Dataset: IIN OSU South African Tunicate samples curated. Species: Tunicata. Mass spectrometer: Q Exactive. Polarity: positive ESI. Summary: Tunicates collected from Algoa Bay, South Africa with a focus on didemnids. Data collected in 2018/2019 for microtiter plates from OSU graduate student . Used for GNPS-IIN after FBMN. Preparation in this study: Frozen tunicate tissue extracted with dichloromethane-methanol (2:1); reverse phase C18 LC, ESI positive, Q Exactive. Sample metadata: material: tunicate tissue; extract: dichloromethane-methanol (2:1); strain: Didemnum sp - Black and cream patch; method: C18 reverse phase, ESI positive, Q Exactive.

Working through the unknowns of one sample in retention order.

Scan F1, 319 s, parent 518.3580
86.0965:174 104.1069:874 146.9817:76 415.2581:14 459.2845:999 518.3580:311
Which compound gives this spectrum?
Probably LPC O-17:0, C25H54NO6P, as [M+Na]+.
Assigned peaks: m/z 518.3580 precursor | m/z 459.2845 C22H45NaO6P+ (C3H9N lost) | m/z 146.9817 C2H5NaO4P+ | m/z 104.1069 C5H14NO+ | m/z 86.0965 C5H12N+

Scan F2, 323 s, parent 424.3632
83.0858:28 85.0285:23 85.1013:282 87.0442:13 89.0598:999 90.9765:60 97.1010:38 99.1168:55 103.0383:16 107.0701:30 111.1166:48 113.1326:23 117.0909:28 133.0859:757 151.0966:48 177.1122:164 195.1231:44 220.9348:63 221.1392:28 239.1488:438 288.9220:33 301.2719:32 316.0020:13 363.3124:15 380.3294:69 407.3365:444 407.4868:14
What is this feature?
[M+NH4]+ of C22H46O6; probably Laureth-5, CCCCCCCCCCCCOCCOCCOCCOCCOCCO or a near isomer.
Structure candidates for C22H46O6 [M+NH4]+, most likely first: Laureth-5, CCCCCCCCCCCCOCCOCCOCCOCCOCCO: 81% | none of these: 19%
Assigned peaks: m/z 407.3365 C22H47O6+ (NH3 lost) | m/z 239.1488 C10H23O6+ | m/z 195.1231 C8H19O5+ | m/z 151.0966 C6H15O4+ | m/z 111.1166 C8H15+ | m/z 99.1168 C7H15+ | m/z 85.1013 C6H13+

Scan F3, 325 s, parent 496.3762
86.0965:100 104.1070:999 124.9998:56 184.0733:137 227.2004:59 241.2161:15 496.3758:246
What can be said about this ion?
Probably LPC O-17:0, C25H54NO6P, as [M+H]+.
Assigned peaks: m/z 496.3758 precursor | m/z 227.2004 C14H27O2+ | m/z 184.0733 C5H15NO4P+ | m/z 124.9998 C2H6O4P+ | m/z 104.1070 C5H14NO+ | m/z 86.0965 C5H12N+

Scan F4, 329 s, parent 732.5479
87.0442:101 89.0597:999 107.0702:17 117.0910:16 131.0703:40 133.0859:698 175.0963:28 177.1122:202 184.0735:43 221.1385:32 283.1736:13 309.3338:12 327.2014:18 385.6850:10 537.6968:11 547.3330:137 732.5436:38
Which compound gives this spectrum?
[M+NH4]+ of C36H74O13; a weak lead is CCCCCCCCCCCCOCCOCCOCCOCCOCCOCCOCCOCCOCCOCCOCCOCCO or something close to it.
Structure candidates for C36H74O13 [M+NH4]+, most likely first: CCCCCCCCCCCCOCCOCCOCCOCCOCCOCCOCCOCCOCCOCCOCCOCCO: 59% | CCCCCCCCCCCCC(O)COCCOCCOCCOCCOCCOCCOCCOCCOCCOCCOCCO: 3% | none of these: 38%
Assigned peaks: m/z 732.5436 precursor | m/z 547.3330 C24H51O13+ | m/z 177.1122 C8H17O4+ | m/z 133.0859 C6H13O3+ | m/z 131.0703 C6H11O3+ | m/z 89.0597 C4H9O2+ | m/z 87.0442 C4H7O2+

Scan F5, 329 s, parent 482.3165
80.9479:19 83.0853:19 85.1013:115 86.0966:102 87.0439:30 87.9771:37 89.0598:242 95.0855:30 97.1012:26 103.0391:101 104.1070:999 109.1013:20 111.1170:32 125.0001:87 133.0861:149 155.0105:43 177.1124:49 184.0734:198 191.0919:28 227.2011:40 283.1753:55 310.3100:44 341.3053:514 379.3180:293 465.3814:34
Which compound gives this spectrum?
Low-mass fragments fit 133.0861 C6H13O3+, 104.1070 C5H14NO+, 103.0391 C4H7O3+, 89.0598 C4H9O2+, 86.0966 C5H12N+, 85.1013 C6H13+. Often a marker: 104.1070 (choline), 89.0598 (polyethylene glycol unit); isomers are possible.

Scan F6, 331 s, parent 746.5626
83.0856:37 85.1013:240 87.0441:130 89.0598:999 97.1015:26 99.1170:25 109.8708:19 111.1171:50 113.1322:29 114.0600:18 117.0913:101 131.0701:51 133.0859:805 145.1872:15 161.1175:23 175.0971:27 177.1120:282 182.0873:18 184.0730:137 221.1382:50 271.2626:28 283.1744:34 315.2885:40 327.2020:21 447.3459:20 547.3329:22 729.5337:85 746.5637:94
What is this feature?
[M+NH4]+ of C37H76O13; a weak lead is CCCCCCCCCCCCCOCCOCCOCCOCCOCCOCCOCCOCCOCCOCCOCCOCCO or something close to it.
Structure candidates for C37H76O13 [M+NH4]+, most likely first: CCCCCCCCCCCCCOCCOCCOCCOCCOCCOCCOCCOCCOCCOCCOCCOCCO: 37% | CC(C)CCCCCCCCCCOCCOCCOCCOCCOCCOCCOCCOCCOCCOCCOCCOCCO: 4% | none of these: 59%
Assigned peaks: m/z 746.5637 precursor | m/z 729.5337 C37H77O13+ (NH3 lost) | m/z 221.1382 C10H21O5+ | m/z 184.0730 C9H12O4+• | m/z 177.1120 C8H17O4+ | m/z 133.0859 C6H13O3+ | m/z 131.0701 C6H11O3+ | m/z 117.0913 C6H13O2+ | m/z 111.1171 C8H15+ | m/z 89.0598 C4H9O2+ | m/z 87.0441 C4H7O2+ | m/z 85.1013 C6H13+

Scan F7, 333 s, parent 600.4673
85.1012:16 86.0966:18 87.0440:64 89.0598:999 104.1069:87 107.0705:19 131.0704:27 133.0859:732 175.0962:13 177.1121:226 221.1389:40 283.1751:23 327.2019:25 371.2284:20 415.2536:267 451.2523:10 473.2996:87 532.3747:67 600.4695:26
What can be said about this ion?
[M+NH4]+ of C30H62O10; probably Polidocanol, CCCCCCCCCCCCOCCOCCOCCOCCOCCOCCOCCOCCOCCO or a near isomer.
Structure candidates for C30H62O10 [M+NH4]+, most likely first: Polidocanol, CCCCCCCCCCCCOCCOCCOCCOCCOCCOCCOCCOCCOCCO: 86% | none of these: 14%
Assigned peaks: m/z 600.4695 precursor | m/z 415.2536 C18H39O10+ | m/z 177.1121 C8H17O4+ | m/z 133.0859 C6H13O3+ | m/z 89.0598 C4H9O2+ | m/z 87.0440 C4H7O2+

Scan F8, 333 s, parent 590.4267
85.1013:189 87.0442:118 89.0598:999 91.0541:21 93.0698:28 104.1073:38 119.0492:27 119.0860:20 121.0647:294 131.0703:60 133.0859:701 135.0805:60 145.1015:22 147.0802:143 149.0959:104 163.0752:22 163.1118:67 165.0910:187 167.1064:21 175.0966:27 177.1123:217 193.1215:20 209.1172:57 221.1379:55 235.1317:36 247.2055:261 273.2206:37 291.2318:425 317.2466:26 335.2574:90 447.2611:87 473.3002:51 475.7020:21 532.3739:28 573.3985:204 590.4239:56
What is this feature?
[M+NH4]+ of C31H56O9; a weak lead is CCCCCCCCCc1ccc(OCCOCCOCCOCCOCCOCCOCCOCCO)cc1 or something close to it.
Structure candidates for C31H56O9 [M+NH4]+, most likely first: CCCCCCCCCc1ccc(OCCOCCOCCOCCOCCOCCOCCOCCO)cc1: 30% | CCCCCCC(C)(C)c1ccc(OCCOCCOCCOCCOCCOCCOCCOCCO)cc1: 20% | none of these: 50%
Assigned peaks: m/z 590.4239 precursor | m/z 573.3985 C31H57O9+ (NH3 lost) | m/z 447.2611 C22H39O9+ | m/z 291.2318 C19H31O2+ | m/z 247.2055 C17H27O+ | m/z 209.1172 C12H17O3+ | m/z 165.0910 C10H13O2+ | m/z 163.1118 C11H15O+ | m/z 149.0959 C10H13O+ | m/z 147.0802 C10H11O+ | m/z 135.0805 C9H11O+ | m/z 131.0703 C6H11O3+ | m/z 121.0647 C8H9O+ | m/z 87.0442 C4H7O2+ | m/z 85.1013 C6H13+

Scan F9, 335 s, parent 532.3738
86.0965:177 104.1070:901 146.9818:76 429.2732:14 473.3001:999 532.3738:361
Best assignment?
Probably LPC O-18:0, C26H56NO6P, as [M+Na]+.
Assigned peaks: m/z 532.3738 precursor | m/z 473.3001 C23H47NaO6P+ (C3H9N lost) | m/z 146.9818 C2H5NaO4P+ | m/z 104.1070 C5H14NO+ | m/z 86.0965 C5H12N+

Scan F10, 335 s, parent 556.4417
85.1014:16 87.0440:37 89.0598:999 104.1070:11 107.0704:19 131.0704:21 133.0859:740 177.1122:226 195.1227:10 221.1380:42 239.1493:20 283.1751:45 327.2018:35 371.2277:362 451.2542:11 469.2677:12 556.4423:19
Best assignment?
[M+NH4]+ of C28H58O9; probably Octaethylene glycol monododecyl ether, CCCCCCCCCCCCOCCOCCOCCOCCOCCOCCOCCOCCO or a near isomer.
Structure candidates for C28H58O9 [M+NH4]+, most likely first: Octaethylene glycol monododecyl ether, CCCCCCCCCCCCOCCOCCOCCOCCOCCOCCOCCOCCO: 75% | none of these: 25%
Assigned peaks: m/z 556.4423 precursor | m/z 371.2277 C16H35O9+ | m/z 283.1751 C12H27O7+ | m/z 221.1380 C10H21O5+ | m/z 177.1122 C8H17O4+ | m/z 133.0859 C6H13O3+ | m/z 89.0598 C4H9O2+

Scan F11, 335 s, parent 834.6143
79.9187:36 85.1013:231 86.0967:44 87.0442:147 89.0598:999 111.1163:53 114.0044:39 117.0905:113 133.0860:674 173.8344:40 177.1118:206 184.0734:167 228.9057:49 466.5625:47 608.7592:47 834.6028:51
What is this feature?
[M+NH4]+ of C41H84O15; a weak lead is CCCCCCCCCCCCCOCCOCCOCCOCCOCCOCCOCCOCCOCCOCCOCCOCCOCCOCCO or something close to it.
Structure candidates for C41H84O15 [M+NH4]+, most likely first: CCCCCCCCCCCCCOCCOCCOCCOCCOCCOCCOCCOCCOCCOCCOCCOCCOCCOCCO: 37% | CC(C)CCCCCCCCCCOCCOCCOCCOCCOCCOCCOCCOCCOCCOCCOCCOCCOCCOCCO: 5% | none of these: 58%
Assigned peaks: m/z 184.0734 C9H12O4+• | m/z 177.1118 C8H17O4+ | m/z 133.0860 C6H13O3+ | m/z 117.0905 C6H13O2+ | m/z 111.1163 C8H15+ | m/z 89.0598 C4H9O2+ | m/z 87.0442 C4H7O2+ | m/z 85.1013 C6H13+

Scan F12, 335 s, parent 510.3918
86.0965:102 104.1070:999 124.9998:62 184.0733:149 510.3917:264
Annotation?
Probably LPC O-18:0, C26H56NO6P, as [M+H]+.
Assigned peaks: m/z 510.3917 precursor | m/z 184.0733 C5H15NO4P+ | m/z 124.9998 C2H6O4P+ | m/z 104.1070 C5H14NO+ | m/z 86.0965 C5H12N+

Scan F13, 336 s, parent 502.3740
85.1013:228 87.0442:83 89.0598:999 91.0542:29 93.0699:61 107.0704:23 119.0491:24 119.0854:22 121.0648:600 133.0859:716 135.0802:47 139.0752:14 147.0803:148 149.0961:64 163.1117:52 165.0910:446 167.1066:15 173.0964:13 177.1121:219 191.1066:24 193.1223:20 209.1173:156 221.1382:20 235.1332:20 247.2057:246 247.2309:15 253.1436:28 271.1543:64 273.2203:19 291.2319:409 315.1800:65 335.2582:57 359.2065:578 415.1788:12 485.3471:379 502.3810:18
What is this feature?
[M+NH4]+ of C27H48O7; a weak lead is CCCCCCCCCc1ccc(OCCOCCOCCOCCOCCOCCO)cc1 or something close to it.
Structure candidates for C27H48O7 [M+NH4]+, most likely first: CCCCCCC(C)(C)c1ccc(OCCOCCOCCOCCOCCOCCO)cc1: 21% | CCCCCCCCCc1ccc(OCCOCCOCCOCCOCCOCCO)cc1: 14% | none of these: 65%
Assigned peaks: m/z 485.3471 C27H49O7+ (NH3 lost) | m/z 359.2065 C18H31O7+ | m/z 315.1800 C16H27O6+ | m/z 271.1543 C14H23O5+ | m/z 247.2057 C17H27O+ | m/z 209.1173 C12H17O3+ | m/z 165.0910 C10H13O2+ | m/z 163.1117 C11H15O+ | m/z 149.0961 C10H13O+ | m/z 147.0803 C10H11O+ | m/z 135.0802 C9H11O+ | m/z 121.0648 C8H9O+ | m/z 93.0699 C7H9+ | m/z 87.0442 C4H7O2+ | m/z 85.1013 C6H13+

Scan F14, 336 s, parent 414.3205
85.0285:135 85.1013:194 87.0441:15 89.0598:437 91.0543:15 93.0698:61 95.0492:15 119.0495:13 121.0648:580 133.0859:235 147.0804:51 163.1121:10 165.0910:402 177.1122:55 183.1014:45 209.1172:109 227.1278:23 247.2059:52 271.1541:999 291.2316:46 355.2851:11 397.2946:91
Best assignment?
C23H44NO5+; most likely C23H40O5 as [M+NH4]+. No structure assigned.
Structure candidates for C23H40O5 [M+NH4]+, most likely first: CCCCCCC(C)(C)c1ccc(OCCOCCOCCOCCO)cc1: 30% | none of these: 70%
Assigned peaks: m/z 397.2946 C23H41O5+ (NH3 lost) | m/z 271.1541 C14H23O5+ | m/z 209.1172 C12H17O3+ | m/z 183.1014 C10H15O3+ | m/z 165.0910 C10H13O2+ | m/z 147.0804 C10H11O+ | m/z 121.0648 C8H9O+ | m/z 93.0698 C7H9+ | m/z 85.1013 C6H13+ | m/z 85.0285 C4H5O2+

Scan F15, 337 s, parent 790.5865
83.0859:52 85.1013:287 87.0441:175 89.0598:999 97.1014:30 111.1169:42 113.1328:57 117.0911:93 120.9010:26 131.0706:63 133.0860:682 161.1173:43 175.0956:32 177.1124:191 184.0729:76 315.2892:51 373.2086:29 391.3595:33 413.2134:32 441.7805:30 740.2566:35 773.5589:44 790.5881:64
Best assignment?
C39H84NO14+; most likely C39H80O14 as [M+NH4]+. No structure assigned.
Structure candidates for C39H80O14 [M+NH4]+, most likely first: CCCCCCCCCCCCCOCCOCCOCCOCCOCCOCCOCCOCCOCCOCCOCCOCCOCCO: 45% | CC(C)CCCCCCCCCCOCCOCCOCCOCCOCCOCCOCCOCCOCCOCCOCCOCCOCCO: 5% | none of these: 50%
Assigned peaks: m/z 790.5881 precursor | m/z 773.5589 C39H81O14+ (NH3 lost) | m/z 315.2892 C19H39O3+ | m/z 177.1124 C8H17O4+ | m/z 161.1173 C8H17O3+ | m/z 133.0860 C6H13O3+ | m/z 131.0706 C6H11O3+ | m/z 117.0911 C6H13O2+ | m/z 113.1328 C8H17+ | m/z 111.1169 C8H15+ | m/z 89.0598 C4H9O2+ | m/z 87.0441 C4H7O2+ | m/z 85.1013 C6H13+ | m/z 83.0859 C6H11+

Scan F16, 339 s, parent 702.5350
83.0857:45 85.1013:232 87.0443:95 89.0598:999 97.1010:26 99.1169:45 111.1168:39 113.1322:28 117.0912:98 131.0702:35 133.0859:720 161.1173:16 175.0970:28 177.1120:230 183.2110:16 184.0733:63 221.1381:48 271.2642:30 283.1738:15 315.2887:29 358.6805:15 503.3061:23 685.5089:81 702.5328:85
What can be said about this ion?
C35H76NO12+; most likely C35H72O12 as [M+NH4]+. No structure assigned. Class: Organooxygen compounds.
Structure candidates for C35H72O12 [M+NH4]+, most likely first: CCCCCCCCCCCCCOCCOCCOCCOCCOCCOCCOCCOCCOCCOCCOCCO: 47% | CC(C)CCCCCCCCCCOCCOCCOCCOCCOCCOCCOCCOCCOCCOCCOCCO: 4% | none of these: 49%
Assigned peaks: m/z 702.5328 precursor | m/z 685.5089 C35H73O12+ (NH3 lost) | m/z 221.1381 C10H21O5+ | m/z 177.1120 C8H17O4+ | m/z 133.0859 C6H13O3+ | m/z 117.0912 C6H13O2+ | m/z 99.1169 C7H15+ | m/z 89.0598 C4H9O2+ | m/z 87.0443 C4H7O2+ | m/z 85.1013 C6H13+ | m/z 83.0857 C6H11+
